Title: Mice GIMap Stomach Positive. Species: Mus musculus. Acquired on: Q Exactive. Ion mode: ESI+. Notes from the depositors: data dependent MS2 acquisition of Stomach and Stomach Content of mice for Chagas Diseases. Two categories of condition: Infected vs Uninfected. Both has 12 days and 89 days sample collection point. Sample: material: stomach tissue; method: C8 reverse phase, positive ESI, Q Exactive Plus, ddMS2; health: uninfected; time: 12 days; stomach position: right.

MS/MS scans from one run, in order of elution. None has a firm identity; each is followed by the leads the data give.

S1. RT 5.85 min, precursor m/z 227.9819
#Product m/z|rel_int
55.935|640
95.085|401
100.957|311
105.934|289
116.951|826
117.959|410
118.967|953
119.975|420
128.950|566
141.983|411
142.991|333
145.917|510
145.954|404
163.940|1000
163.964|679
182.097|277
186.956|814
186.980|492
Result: Likely inorganic or metal-containing ion. Confidence 0.80.

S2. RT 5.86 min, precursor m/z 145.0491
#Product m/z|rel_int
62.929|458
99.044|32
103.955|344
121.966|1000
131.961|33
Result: Best ion formula, uncertain: C6H9O4+. Some main peaks are unassigned, so the spectrum may be mixed.

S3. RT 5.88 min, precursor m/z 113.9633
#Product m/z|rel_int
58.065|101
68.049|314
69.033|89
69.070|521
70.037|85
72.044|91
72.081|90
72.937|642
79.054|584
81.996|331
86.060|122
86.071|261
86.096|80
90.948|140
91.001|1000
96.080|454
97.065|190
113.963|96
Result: Likely iron adduct ion: FeC2H4NO+. This scan alone may not settle the call. Confidence 0.95.

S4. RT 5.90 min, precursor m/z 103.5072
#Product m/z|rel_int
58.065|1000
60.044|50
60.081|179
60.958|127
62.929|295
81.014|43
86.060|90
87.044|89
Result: Unknown.

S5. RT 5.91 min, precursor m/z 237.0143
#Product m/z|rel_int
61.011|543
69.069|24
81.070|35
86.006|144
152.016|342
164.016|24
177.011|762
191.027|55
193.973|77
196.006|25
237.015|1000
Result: Tentatively 2-(4,5-dihydro-1,3-thiazol-2-yl)-1,3-benzothiazol-6-ol, Oc1ccc2nc(C3=NCCS3)sc2c1 (C10H8N2OS2, [M+H]+). Confidence 0.52.
Peaks: 237.015 C10H9N2OS2+ precursor; 191.027 C9H7N2OS+ loss of CH2S; 177.011 C8H5N2OS+ loss of C2H4S; 152.016 C7H6NOS+ loss of C3H3NS; 86.006 C3H4NS+; 61.011 C2H5S+
Candidates for C10H8N2OS2 [M+H]+, with the chance of each: 2-(4,5-dihydro-1,3-thiazol-2-yl)-1,3-benzothiazol-6-ol, Oc1ccc2nc(C3=NCCS3)sc2c1 52%; 2-(4,5-dihydro-1,3-thiazol-2-yl)-1,2-benzothiazol-3-one, O=c1c2ccccc2sn1C1=NCCS1 4%; 2-(4,5-dihydro-1,3-thiazol-2-yl)-1,3-benzothiazol-4-ol, Oc1cccc2sc(C3=NCCS3)nc12 4%; something else 40%

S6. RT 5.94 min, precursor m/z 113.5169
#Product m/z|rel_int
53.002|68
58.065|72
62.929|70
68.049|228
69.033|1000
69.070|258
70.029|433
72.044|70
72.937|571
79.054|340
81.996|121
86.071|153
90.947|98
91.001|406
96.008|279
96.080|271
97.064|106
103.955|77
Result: Unknown.

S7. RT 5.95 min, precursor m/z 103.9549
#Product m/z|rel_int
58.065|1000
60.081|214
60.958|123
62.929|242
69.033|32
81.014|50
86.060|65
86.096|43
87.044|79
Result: Unknown.

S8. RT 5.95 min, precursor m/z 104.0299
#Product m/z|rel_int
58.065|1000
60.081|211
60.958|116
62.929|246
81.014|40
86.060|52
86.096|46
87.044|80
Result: No confident match or formula.
